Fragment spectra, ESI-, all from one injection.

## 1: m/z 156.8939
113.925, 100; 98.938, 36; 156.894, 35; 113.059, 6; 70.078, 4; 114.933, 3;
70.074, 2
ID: Reads as inorganic or metal-containing ion. Confidence 0.80. The spectrum may be mixed. RT 1280 s. CE 21.5.

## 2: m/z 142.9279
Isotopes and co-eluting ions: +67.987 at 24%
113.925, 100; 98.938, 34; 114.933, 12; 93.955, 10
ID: Reads as inorganic or metal-containing ion. This scan alone may not settle the call. Confidence 0.78. RT 1281 s. CE 21.5.

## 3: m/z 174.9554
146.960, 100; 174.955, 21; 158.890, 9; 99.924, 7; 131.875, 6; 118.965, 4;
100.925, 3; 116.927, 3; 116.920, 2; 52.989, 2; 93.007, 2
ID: Reads as inorganic or metal-containing ion. This scan alone may not settle the call. Confidence 0.78. RT 1281 s. CE 21.5.

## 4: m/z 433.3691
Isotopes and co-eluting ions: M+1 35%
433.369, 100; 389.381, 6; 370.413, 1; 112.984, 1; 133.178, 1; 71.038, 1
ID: Composition C28H49O3-; not identified further. This scan alone may not settle the call. RT 1281 s. CE 21.5.

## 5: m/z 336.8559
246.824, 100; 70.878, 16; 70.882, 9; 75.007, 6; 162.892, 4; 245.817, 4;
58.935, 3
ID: Reads as inorganic or metal-containing ion. Confidence 0.80. RT 1281 s. CE 21.5.

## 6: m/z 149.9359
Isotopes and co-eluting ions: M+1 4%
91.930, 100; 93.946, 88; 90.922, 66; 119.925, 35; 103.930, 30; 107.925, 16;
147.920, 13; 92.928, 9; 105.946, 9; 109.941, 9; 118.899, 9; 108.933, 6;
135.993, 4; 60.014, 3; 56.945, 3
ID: Reads as inorganic or metal-containing ion. Confidence 0.80. RT 1282 s. CE 21.5.

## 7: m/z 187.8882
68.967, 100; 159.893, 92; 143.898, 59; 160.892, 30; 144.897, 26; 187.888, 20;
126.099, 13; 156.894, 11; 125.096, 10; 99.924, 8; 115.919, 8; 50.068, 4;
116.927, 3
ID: Reads as inorganic or metal-containing ion. Confidence 0.80. RT 1283 s. CE 21.5.

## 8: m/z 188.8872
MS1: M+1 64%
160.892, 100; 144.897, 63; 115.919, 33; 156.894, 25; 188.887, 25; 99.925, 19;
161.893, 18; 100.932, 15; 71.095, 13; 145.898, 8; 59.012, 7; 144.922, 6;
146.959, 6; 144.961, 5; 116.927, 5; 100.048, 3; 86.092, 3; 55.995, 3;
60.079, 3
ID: Reads as inorganic or metal-containing ion. Confidence 0.80. RT 1283 s. CE 21.5.

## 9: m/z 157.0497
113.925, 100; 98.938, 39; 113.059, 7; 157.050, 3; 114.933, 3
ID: Reads as inorganic or metal-containing ion. Confidence 0.80. The spectrum may be mixed. RT 1283 s. CE 21.5.

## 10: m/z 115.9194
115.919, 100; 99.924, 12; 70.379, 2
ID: Reads as inorganic or metal-containing ion. This scan alone may not settle the call. Confidence 0.78. RT 1284 s. CE 21.5.

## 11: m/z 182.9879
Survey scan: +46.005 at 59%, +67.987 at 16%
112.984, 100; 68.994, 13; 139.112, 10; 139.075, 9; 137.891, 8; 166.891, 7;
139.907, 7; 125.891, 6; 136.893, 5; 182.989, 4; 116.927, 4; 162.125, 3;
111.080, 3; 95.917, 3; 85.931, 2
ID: Reads as inorganic or metal-containing ion. Confidence 0.80. RT 1284 s. CE 21.5.

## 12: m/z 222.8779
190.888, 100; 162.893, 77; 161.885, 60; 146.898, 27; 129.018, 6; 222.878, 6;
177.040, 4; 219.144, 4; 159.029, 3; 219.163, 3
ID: Reads as inorganic or metal-containing ion. Confidence 0.80. RT 1285 s. CE 21.5.

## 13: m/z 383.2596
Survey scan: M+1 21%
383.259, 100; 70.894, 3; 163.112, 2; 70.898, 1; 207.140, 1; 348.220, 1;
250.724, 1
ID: Likely formula C25H36O3 ([M-H]-, ion C25H35O3-). RT 1285 s. CE 21.5.

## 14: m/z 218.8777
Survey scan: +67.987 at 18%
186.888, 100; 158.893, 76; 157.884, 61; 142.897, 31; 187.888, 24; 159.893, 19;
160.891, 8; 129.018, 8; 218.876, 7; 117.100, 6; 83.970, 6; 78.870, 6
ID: Reads as inorganic or metal-containing ion. Confidence 0.80. RT 1286 s. CE 21.5.

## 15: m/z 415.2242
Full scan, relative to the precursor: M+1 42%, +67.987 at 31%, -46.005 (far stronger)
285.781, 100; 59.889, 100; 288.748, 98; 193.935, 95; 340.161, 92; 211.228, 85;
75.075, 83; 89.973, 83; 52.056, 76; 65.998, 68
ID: Best ion formula, uncertain: C23H31N2O5-. This ion alone may not settle the call. Much of the strong signal is not assigned to this ion. RT 1286 s. CE 21.5.

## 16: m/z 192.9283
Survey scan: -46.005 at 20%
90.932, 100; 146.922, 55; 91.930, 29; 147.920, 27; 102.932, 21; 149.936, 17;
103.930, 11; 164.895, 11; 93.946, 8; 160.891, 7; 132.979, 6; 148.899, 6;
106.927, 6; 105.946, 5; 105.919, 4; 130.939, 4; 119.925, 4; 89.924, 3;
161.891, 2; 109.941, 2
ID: Reads as inorganic or metal-containing ion. Confidence 0.80. RT 1287 s. CE 21.5.

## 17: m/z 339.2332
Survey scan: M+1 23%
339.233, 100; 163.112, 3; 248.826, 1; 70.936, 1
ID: Best ion formula, uncertain: C23H31O2-. RT 1287 s. CE 21.5.

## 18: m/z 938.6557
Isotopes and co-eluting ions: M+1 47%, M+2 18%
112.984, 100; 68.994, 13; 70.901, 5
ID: Best ion formula, uncertain: C50H93NNaO13-. This ion alone may not settle the call. RT 1288 s. CE 21.5.

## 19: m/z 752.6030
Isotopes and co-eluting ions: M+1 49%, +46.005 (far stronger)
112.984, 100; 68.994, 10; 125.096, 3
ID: Best ion formula, uncertain: C42H83NNaO8-. This ion alone may not settle the call. RT 1289 s. CE 21.5.

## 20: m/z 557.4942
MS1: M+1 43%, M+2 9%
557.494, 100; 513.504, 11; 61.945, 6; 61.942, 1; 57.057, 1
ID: Likely formula C37H66O3 ([M-H]-, ion C37H65O3-). Confidence 0.85. RT 1290 s. CE 21.5.
Peak assignments: 513.504 = C36H65O-; 557.494 = precursor

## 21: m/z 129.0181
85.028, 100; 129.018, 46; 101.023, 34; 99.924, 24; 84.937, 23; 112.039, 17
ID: Reads as inorganic or metal-containing ion. This scan alone may not settle the call. Confidence 0.78. The spectrum may be mixed. RT 1291 s. CE 21.5.

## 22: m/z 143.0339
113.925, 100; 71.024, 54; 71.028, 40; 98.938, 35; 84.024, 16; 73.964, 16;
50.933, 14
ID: Reads as inorganic or metal-containing ion. This scan alone may not settle the call. Confidence 0.78. The spectrum may be mixed. RT 1291 s. CE 21.5.

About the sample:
Organism or sample type: Solanum lycopersicum
MS platform: Thermo Q Exactive Plus Orbitrap
Study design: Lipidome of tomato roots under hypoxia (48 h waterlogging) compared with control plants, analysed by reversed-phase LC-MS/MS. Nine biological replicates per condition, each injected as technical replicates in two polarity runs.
This injection: extract: isopropanol/chloroform/methanol lipid extraction; treatment: hypoxia (48 h waterlogging); strain: Moneymaker; method: C30 reversed phase, negative mode; material: roots
Study: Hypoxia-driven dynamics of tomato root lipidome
